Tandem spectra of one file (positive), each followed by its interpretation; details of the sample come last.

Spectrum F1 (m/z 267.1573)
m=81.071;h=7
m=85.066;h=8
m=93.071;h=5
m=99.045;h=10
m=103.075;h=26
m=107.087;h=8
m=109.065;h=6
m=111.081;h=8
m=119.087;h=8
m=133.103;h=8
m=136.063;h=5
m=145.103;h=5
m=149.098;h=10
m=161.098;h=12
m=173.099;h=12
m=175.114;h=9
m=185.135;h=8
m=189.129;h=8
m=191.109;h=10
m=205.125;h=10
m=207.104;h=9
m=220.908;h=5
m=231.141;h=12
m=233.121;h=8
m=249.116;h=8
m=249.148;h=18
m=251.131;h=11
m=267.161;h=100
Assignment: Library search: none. Formula: undetermined. Low-mass fragments fit 103.075 C5H11O2+. tR 134 s.

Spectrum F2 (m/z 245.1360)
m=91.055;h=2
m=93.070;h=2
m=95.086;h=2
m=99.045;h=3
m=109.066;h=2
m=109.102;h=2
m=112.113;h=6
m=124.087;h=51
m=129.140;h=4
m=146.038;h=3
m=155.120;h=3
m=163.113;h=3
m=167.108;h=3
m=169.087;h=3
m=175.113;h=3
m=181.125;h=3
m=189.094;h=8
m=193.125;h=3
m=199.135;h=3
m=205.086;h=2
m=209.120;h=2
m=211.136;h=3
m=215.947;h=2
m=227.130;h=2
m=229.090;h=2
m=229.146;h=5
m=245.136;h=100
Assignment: Tentative composition C10H22NaO5+. This scan alone may not settle the call. tR 134 s.

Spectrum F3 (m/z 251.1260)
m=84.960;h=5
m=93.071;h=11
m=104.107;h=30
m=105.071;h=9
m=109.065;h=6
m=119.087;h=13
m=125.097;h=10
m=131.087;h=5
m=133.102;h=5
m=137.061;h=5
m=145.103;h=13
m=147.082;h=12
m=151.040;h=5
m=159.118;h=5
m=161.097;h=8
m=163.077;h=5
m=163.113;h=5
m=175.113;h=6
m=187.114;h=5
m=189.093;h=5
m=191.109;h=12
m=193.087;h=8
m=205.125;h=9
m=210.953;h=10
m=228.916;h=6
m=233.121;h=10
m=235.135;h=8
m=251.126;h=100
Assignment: Tentative composition C12H20NaO4+. This ion alone may not settle the call. tR 135 s.

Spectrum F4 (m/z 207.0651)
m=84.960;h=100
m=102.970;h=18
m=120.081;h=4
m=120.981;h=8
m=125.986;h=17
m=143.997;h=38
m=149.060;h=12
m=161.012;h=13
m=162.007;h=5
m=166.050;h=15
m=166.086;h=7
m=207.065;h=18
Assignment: Probably not a sample metabolite as such: calcium adduct ion, CaC5H15N2O4+. Confidence 0.87. tR 137 s.

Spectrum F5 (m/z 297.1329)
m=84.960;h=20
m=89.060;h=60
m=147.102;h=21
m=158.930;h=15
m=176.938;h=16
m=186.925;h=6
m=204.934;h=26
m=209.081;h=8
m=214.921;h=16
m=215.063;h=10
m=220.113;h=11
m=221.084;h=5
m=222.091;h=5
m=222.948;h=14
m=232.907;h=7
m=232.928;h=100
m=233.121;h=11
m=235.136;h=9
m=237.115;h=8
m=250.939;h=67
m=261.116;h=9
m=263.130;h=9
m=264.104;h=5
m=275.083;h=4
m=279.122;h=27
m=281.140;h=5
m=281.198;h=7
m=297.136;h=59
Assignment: Reads as inorganic or metal-containing ion. This scan alone may not settle the call. Confidence 0.72. tR 137 s.

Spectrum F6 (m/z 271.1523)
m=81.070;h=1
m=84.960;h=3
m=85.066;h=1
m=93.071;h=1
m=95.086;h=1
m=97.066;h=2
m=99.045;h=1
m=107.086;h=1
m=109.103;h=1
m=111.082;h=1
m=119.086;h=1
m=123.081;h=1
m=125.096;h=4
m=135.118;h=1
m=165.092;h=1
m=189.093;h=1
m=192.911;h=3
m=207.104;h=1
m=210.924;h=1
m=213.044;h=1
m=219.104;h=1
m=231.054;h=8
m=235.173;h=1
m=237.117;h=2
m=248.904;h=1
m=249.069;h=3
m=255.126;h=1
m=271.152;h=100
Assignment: Reads as inorganic or metal-containing ion. This scan alone may not settle the call. Confidence 0.78. tR 138 s.

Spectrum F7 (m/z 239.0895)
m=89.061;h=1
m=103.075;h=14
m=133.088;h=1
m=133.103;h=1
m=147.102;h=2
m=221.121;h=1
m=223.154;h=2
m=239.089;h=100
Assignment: [M+Na]+ of C10H16O5; best candidate, uncertain: Lactone G (AA-DEG), O=C1CCCCC(=O)OCCOCCO1. This ion alone may not settle the call. Confidence 0.58. tR 138 s.
Peaks:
- 239.089 C10H16NaO5+ precursor
- 147.102 C7H15O3+
- 103.075 C5H11O2+
- 89.061 C4H9O2+

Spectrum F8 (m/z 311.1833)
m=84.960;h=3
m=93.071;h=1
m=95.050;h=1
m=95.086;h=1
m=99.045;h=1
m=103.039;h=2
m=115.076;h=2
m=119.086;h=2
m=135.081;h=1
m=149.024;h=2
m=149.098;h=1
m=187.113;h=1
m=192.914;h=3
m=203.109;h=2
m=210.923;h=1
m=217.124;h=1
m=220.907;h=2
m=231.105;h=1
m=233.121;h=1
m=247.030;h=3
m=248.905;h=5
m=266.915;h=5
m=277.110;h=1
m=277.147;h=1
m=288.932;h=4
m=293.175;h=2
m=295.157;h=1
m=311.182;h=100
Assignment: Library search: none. Formula: undetermined. Low-mass fragments fit 103.039 C4H7O3+, 99.045 C5H7O2+, 95.086 C7H11+, 95.050 C6H7O+. tR 138 s.

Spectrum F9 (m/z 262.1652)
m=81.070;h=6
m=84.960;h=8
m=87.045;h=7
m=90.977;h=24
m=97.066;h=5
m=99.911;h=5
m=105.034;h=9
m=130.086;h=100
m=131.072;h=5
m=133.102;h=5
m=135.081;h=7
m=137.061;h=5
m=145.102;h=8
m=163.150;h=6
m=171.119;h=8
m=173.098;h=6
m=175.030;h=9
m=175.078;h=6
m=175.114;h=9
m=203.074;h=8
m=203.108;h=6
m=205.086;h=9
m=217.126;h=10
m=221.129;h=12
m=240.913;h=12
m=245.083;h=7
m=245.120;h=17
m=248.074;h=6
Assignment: Tentative composition C12H24NO5+. Confidence 0.51. tR 139 s.
Peaks:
- 135.081 C9H11O+
- 133.102 C10H13+
- 130.086 C6H12NO2+
- 105.034 C7H5O+
- 97.066 C6H9O+
- 87.045 C4H7O2+
- 81.070 C6H9+

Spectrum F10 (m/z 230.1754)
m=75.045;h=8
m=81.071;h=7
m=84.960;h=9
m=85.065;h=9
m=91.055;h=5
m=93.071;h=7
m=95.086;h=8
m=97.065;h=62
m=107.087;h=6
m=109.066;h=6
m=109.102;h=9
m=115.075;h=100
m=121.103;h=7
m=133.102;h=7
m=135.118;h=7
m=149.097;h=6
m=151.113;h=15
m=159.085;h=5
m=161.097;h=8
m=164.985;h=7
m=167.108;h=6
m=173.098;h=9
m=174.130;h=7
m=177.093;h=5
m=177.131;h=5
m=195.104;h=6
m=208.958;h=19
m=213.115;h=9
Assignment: C12H24NO3+; most likely C12H20O3 as [M+NH4]+. No structure assigned. Confidence 0.88. tR 139 s.
Peaks:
- 149.097 C10H13O+
- 115.075 C6H11O2+
- 109.102 C8H13+
- 109.066 C7H9O+
- 97.065 C6H9O+
- 95.086 C7H11+
- 93.071 C7H9+
- 91.055 C7H7+
- 85.065 C5H9O+
- 81.071 C6H9+
- 75.045 C3H7O2+

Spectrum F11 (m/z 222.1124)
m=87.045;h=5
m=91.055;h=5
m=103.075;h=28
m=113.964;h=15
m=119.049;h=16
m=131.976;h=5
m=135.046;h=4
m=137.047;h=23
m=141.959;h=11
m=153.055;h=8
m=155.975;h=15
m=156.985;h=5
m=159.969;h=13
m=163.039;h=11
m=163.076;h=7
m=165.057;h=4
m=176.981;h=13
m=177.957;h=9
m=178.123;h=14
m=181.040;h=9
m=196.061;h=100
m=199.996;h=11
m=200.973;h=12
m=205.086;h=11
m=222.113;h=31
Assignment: Composition C12H16NO3+; not identified further. This scan alone may not settle the call. Much of the strong signal is not assigned to this ion. tR 140 s.

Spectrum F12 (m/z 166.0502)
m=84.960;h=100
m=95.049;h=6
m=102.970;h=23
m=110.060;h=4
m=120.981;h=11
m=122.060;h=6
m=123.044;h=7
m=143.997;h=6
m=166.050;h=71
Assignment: Composition C8H8NO3+; not identified further. May be an in-source fragment. Much of the strong signal is not assigned to this ion. tR 140 s.

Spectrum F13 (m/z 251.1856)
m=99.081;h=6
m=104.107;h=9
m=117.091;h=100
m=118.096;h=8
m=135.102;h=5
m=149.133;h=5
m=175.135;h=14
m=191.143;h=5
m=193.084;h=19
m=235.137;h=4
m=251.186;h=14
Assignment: Tentative composition C12H27O5+. This scan alone may not settle the call. Confidence 0.79. tR 141 s.
Possible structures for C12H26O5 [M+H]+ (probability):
- 11% Tetrapropylene glycol, CC(O)COC(C)COC(C)COC(C)CO
- 4% 2,2'-(Oxydimethanediyl)bis(2-ethylpropane-1,3-diol), CCC(CO)(CO)COCC(CC)(CO)CO
- 4% 3,6,9,12,15-Pentaoxaheptadecane, CCOCCOCCOCCOCCOCC
- 81% other
Peaks:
- 251.186 C12H27O5+ precursor
- 149.133 C11H17+
- 135.102 C6H15O3+
- 117.091 C6H13O2+
- 99.081 C6H11O+

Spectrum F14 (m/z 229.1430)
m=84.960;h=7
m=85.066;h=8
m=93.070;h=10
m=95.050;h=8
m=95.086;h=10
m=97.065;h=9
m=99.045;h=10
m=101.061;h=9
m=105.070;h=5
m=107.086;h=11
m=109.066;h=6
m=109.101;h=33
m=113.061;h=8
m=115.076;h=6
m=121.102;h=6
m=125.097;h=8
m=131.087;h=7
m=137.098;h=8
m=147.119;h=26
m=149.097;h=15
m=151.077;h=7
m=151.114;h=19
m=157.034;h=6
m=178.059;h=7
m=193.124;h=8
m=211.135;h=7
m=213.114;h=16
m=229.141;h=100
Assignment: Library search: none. Formula: undetermined. Low-mass fragments fit 125.097 C8H13O+, 115.076 C6H11O2+, 109.101 C8H13+, 107.086 C8H11+, 99.045 C5H7O2+, 97.065 C6H9O+, 95.050 C6H7O+, 93.070 C7H9+, 85.066 C5H9O+. tR 142 s.

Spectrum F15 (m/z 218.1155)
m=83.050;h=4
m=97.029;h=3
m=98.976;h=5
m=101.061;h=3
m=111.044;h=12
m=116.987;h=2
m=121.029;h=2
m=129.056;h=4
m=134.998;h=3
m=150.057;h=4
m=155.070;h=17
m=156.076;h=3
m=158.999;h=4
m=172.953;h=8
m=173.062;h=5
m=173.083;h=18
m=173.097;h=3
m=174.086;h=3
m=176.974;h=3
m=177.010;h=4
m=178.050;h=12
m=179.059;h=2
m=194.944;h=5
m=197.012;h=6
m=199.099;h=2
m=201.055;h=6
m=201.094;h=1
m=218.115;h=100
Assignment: Composition C11H17NNaO2+; not identified further. This ion alone may not settle the call. tR 143 s.

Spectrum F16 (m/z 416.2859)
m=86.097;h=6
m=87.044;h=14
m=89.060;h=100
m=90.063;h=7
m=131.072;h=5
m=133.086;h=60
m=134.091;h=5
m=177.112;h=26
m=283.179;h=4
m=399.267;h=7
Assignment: C18H42NO9+; most likely C18H38O9 as [M+NH4]+. No structure assigned. Confidence 0.80. tR 143 s.
Possible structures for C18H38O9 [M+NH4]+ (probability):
- 41% 3,6,9,12,15,18,21,24-octaoxahexacosan-1-ol, CCOCCOCCOCCOCCOCCOCCOCCOCCO
- 59% other
Peaks:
- 177.112 C8H17O4+
- 133.086 C6H13O3+
- 89.060 C4H9O2+
- 87.044 C4H7O2+

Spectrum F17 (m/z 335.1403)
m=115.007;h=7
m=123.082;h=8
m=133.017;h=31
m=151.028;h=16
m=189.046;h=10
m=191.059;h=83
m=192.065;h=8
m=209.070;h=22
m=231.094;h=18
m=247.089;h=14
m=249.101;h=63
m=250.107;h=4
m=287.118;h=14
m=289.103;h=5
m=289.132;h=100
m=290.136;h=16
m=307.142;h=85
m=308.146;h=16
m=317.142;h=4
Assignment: Probably not a sample metabolite as such: calcium adduct ion, CaC17H24N2ONa+. Confidence 0.54. tR 143 s.

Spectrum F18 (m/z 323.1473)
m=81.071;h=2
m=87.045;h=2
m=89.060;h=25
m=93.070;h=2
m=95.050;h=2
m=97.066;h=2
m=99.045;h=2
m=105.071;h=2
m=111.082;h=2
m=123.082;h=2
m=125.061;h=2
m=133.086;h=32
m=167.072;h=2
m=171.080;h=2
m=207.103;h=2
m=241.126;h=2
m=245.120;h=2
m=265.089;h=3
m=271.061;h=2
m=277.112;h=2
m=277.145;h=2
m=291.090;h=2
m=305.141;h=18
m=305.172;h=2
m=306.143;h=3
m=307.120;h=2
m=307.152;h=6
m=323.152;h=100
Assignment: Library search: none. Formula: undetermined. Low-mass fragments fit 133.086 C6H13O3+, 93.070 C7H9+, 89.060 C4H9O2+, 81.071 C6H9+. Often a marker: 133.086 (polyethylene glycol unit), 89.060 (polyethylene glycol unit); isomers are possible. tR 144 s.

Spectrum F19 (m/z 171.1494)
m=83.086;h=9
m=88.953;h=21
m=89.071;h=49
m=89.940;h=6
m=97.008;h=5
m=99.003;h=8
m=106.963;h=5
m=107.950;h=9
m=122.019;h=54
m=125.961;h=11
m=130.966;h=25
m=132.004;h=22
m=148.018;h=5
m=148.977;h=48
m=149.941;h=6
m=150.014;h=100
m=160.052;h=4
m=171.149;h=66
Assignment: Tentative composition C9H19N2O+. This ion alone may not settle the call. Much of the strong signal is not assigned to this ion. tR 144 s.

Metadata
Organism or sample type: Zea mays with Bacillus subtilis
Mass spectrometer: Q-Exactive
Preparation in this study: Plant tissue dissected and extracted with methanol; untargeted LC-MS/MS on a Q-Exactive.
Extract: methanol
Treatment: Bacillus subtilis inoculation
Material: corn plant tissue
Dataset: Corn-Bacillus Interaction V
Tags: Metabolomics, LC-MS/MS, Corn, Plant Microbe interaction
